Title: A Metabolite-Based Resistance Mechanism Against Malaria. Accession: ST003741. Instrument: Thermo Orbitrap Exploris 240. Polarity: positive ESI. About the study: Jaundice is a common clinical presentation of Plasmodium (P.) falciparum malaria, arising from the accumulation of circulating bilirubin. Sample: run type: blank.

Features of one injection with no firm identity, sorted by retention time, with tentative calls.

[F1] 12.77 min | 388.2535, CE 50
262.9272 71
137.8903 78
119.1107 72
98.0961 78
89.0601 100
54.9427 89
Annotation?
Ion formula probably C16H38NO9+. Much of the strong signal is not assigned to this ion.

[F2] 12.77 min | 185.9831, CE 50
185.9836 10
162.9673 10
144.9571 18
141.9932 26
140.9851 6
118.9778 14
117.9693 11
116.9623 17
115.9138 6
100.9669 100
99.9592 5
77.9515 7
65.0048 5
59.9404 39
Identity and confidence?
Reads as inorganic or metal-containing ion. Confidence 0.80.

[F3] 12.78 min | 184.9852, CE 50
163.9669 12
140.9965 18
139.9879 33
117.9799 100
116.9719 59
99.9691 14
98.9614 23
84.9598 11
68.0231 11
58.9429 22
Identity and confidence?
Reads as inorganic or metal-containing ion. Confidence 0.80.

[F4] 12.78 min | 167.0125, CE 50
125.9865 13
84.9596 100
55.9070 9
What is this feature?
Likely calcium adduct ion: CaC5H7N2O2+. This scan alone may not settle the call. Confidence 0.87.

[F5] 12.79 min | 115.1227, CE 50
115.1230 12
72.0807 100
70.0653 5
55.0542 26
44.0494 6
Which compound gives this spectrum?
Ion C6H15N2+, likely [M+H]+ of C6H14N2; structure open. Confidence 0.74.
Peak formulas, by exact mass: m/z 115.1230 C6H15N2+ precursor; m/z 72.0807 C4H10N+ (loss of C2H5N); m/z 70.0653 C4H8N+ (loss of C2H7N); m/z 55.0542 C4H7+ (loss of C2H8N2); m/z 44.0494 C2H6N+ (loss of C4H9N)
Ranked candidates for C6H14N2 [M+H]+: 5% 2,4,5-trimethylimidazolidine, CC1NC(C)C(C)N1; 4% 2-methyl-1,3-diazepane, CC1NCCCCN1; 4% N'-ethenylbutane-1,4-diamine, C=CNCCCCN; 3% 2-(aziridin-1-yl)-2-methylpropan-1-amine, CC(C)(CN)N1CC1; 84% none of these

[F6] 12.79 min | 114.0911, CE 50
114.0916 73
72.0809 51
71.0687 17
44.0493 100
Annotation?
Ion C6H12NO+, likely [M+H]+ of C6H11NO; structure open. Confidence 0.80. The spectrum may be mixed.
Peak formulas, by exact mass: m/z 114.0916 C6H12NO+ precursor; m/z 72.0809 C4H10N+ (loss of C2H2O); m/z 44.0493 C2H6N+ (loss of C4H6O)

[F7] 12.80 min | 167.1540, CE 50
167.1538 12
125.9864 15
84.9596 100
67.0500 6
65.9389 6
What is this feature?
Reads as inorganic or metal-containing ion. This scan alone may not settle the call. Confidence 0.78. The spectrum may be mixed.

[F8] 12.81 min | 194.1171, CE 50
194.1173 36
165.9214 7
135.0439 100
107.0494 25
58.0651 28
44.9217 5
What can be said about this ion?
Precursor loses C3H9N to 135.0439.

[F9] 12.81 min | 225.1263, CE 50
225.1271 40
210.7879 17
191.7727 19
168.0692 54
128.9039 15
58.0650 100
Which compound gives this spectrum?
Ion formula probably C8H21N2O3S+. Confidence 0.74.
Peak formulas, by exact mass: m/z 225.1271 C8H21N2O3S+ precursor; m/z 168.0692 C5H14NO3S+ (loss of C3H7N); m/z 58.0650 C3H8N+ (loss of C5H13NO3S)

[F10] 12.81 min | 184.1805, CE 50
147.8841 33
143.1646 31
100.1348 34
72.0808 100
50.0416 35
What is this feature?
Ion formula probably C10H22N3+. Much of the strong signal is not assigned to this ion.

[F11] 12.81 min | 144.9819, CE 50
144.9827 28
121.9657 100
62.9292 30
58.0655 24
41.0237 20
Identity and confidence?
Reads as inorganic or metal-containing ion. Confidence 0.65. The spectrum may be mixed.

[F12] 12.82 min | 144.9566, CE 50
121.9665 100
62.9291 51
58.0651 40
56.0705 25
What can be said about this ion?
Reads as inorganic or metal-containing ion. Confidence 0.80.

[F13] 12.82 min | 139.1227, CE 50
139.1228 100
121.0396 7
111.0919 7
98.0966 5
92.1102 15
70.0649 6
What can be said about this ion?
The ion is C8H15N2+.

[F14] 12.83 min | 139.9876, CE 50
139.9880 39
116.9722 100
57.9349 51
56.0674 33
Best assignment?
Reads as inorganic or metal-containing ion. This scan alone may not settle the call. Confidence 0.78.

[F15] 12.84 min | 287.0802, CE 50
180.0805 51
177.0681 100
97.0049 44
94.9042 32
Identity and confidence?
Tentatively CCC1(COP(C)(=O)OC)COP(C)(=O)OC1 (C9H20O6P2, [M+H]+). This scan alone may not settle the call. Confidence 0.51.
Peak formulas, by exact mass: m/z 177.0681 C7H14O3P+ (loss of C2H7O3P); m/z 97.0049 CH6O3P+ (loss of C8H15O3P)
Ranked candidates for C9H20O6P2 [M+H]+: 51% CCC1(COP(C)(=O)OC)COP(C)(=O)OC1; 49% none of these
